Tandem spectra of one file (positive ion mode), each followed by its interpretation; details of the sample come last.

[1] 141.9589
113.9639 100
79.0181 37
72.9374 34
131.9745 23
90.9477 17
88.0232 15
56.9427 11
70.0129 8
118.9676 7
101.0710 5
Likely inorganic or metal-containing ion. (p = 0.80). Observed at 9.9 min.

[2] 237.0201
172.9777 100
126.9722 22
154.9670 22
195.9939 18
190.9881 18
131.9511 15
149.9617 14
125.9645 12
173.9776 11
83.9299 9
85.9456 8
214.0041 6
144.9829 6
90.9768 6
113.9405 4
Likely inorganic or metal-containing ion. (p = 0.80). Observed at 9.8 min.

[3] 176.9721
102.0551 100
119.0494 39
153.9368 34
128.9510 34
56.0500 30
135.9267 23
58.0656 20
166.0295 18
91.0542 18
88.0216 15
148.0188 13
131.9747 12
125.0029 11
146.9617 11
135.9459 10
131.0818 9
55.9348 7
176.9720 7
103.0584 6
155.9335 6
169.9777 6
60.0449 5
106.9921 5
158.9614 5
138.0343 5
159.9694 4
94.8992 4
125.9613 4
Likely inorganic or metal-containing ion. A better scan would help confirm this. (p = 0.78). Observed at 9.9 min.

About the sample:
Species: Rattus norvegicus
Instrument: Q Exactive
Time: baseline
Sex: female
Data set: Nicotine Feeding Response Metabolomics
